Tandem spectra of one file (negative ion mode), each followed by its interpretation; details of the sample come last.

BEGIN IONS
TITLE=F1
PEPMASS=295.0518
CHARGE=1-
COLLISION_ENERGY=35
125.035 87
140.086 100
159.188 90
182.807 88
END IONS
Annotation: Best ion formula, uncertain: C10H14ClN2O6-. What was isolated is the M+2 isotope of that ion. tR 1.8 min.

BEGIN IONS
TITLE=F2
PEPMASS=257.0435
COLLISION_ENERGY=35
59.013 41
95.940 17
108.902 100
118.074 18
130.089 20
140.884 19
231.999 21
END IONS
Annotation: Likely inorganic or metal-containing ion. This scan alone may not settle the call. tR 1.8 min.

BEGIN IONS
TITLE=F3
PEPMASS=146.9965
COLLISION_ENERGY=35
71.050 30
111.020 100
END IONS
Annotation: C4H4ClN2O2-; most likely C4H5ClN2O2 as [M-H]-. No structure assigned. This scan alone may not settle the call. The spectrum may be mixed. tR 1.8 min.
Assigned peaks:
111.020: C4H3N2O2- loss of HCl

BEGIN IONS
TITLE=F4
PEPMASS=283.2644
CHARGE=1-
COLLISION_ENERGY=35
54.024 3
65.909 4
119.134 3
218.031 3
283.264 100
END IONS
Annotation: Best ion formula, uncertain: C18H35O2-. tR 1.9 min.

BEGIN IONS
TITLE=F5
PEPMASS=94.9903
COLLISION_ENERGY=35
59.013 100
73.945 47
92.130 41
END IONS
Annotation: Composition C2H4ClO2-; not identified further. This scan alone may not settle the call. The spectrum may be mixed. tR 2.0 min.
Assigned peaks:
59.013: C2H3O2- loss of HCl
Possible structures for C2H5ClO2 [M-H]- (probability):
28% 1-chloroethane-1,1-diol, CC(O)(O)Cl
10% 2-chloroethane-1,1-diol, OC(O)CCl
7% 1-chloroethane-1,2-diol, OCC(O)Cl
55% other

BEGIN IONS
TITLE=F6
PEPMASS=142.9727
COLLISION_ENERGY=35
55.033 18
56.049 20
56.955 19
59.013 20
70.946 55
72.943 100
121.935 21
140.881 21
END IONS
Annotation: Likely inorganic or metal-containing ion. The spectrum may be mixed. tR 2.0 min.

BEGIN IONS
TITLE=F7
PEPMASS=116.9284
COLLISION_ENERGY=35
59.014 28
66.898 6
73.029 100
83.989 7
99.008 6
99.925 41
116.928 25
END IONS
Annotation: No confident match or formula. The spectrum may be mixed. tR 2.0 min.

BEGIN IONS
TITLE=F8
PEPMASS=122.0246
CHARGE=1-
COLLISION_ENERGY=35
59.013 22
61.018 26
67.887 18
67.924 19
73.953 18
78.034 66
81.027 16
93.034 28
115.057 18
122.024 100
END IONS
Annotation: Best ion formula, uncertain: C6H4NO2-. This scan alone may not settle the call. tR 2.0 min.

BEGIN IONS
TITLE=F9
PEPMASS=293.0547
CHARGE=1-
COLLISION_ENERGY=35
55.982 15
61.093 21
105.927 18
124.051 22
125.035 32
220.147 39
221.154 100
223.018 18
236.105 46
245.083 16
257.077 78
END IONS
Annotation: Composition C10H14ClN2O6-; not identified further. Some main peaks are unassigned, so the spectrum may be mixed. tR 2.0 min.

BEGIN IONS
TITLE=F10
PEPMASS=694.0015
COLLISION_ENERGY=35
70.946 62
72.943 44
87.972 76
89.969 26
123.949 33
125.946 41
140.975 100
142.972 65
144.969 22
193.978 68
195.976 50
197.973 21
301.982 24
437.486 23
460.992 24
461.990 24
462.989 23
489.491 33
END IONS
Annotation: Likely inorganic or metal-containing ion. The spectrum may be mixed. tR 2.0 min.

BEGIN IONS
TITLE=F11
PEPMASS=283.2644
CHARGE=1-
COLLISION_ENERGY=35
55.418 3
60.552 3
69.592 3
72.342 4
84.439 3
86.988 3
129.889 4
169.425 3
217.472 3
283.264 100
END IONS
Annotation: Best ion formula, uncertain: C18H35O2-. This scan alone may not settle the call. tR 2.1 min.

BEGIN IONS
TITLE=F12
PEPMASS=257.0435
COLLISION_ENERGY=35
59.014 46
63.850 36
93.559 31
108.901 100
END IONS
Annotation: Likely inorganic or metal-containing ion. This scan alone may not settle the call. tR 2.1 min.

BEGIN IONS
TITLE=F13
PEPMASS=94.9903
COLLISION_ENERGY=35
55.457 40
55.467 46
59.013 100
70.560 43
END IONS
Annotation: Composition C2H4ClO2-; not identified further. This scan alone may not settle the call. Some main peaks are unassigned, so the spectrum may be mixed. tR 2.1 min.

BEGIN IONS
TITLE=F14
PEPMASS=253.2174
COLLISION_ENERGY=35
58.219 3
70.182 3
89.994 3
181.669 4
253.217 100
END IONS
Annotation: Best ion formula, uncertain: C16H29O2-. This scan alone may not settle the call. tR 2.1 min.

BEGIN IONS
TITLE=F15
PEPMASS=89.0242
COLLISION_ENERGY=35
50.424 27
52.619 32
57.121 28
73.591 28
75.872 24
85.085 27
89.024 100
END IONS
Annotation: Composition C3H5O3-; not identified further. May be an in-source fragment. Some main peaks are unassigned, so the spectrum may be mixed. tR 2.1 min.

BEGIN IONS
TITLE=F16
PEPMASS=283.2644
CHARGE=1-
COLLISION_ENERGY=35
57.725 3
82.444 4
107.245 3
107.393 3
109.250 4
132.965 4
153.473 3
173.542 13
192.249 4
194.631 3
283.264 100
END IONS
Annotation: Best ion formula, uncertain: C18H35O2-. This scan alone may not settle the call. tR 2.1 min.

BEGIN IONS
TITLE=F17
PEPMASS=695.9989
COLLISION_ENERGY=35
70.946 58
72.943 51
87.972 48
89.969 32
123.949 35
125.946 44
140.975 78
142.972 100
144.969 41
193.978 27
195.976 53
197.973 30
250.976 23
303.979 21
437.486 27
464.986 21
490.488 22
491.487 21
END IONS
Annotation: Likely inorganic or metal-containing ion. The spectrum may be mixed. tR 2.1 min.

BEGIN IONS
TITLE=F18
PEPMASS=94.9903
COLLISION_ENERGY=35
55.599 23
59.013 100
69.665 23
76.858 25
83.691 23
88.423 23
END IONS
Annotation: Composition C2H4ClO2-; not identified further. This scan alone may not settle the call. tR 2.2 min.

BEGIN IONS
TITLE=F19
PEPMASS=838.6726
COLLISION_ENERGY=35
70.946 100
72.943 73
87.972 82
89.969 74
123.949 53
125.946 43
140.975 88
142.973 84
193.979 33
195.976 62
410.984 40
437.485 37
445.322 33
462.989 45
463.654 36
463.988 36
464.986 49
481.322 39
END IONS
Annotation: Likely multiply charged ion. Another ion of the same compound would help confirm this. The spectrum may be mixed. tR 2.2 min.

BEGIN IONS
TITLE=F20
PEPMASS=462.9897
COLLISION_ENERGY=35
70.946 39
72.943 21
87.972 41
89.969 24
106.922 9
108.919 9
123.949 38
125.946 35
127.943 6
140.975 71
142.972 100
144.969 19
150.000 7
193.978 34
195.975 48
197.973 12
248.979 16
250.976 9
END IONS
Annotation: Likely inorganic or metal-containing ion. tR 2.2 min.

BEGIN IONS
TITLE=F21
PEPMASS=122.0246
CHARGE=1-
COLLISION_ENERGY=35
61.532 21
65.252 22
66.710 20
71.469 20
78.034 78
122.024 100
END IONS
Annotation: Composition C6H4NO2-; not identified further. This scan alone may not settle the call. tR 2.2 min.

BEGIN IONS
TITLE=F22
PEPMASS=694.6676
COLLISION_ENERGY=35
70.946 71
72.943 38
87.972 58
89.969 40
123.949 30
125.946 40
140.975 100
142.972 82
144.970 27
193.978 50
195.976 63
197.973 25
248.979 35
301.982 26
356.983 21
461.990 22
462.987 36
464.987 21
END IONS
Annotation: Likely inorganic or metal-containing ion. The spectrum may be mixed. tR 2.2 min.

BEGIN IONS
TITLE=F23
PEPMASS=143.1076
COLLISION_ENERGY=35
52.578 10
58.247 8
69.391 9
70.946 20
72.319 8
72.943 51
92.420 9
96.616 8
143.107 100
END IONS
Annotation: Composition C8H15O2-; not identified further. This scan alone may not settle the call. The spectrum may be mixed. tR 2.2 min.

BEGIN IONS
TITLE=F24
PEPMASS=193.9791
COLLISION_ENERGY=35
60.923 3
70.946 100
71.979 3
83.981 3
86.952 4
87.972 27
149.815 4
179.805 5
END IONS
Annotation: Likely inorganic or metal-containing ion. tR 2.2 min.

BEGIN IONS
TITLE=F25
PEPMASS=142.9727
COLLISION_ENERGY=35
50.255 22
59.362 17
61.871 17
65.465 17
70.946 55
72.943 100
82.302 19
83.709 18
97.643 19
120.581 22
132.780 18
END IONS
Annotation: Likely inorganic or metal-containing ion. tR 2.2 min.

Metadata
Species: Vibrio cholerae
Instrument: Thermo Fusion Orbitrap
Strain: N16961 background
Material: bacterial cells
Method: hilic neg
Sample: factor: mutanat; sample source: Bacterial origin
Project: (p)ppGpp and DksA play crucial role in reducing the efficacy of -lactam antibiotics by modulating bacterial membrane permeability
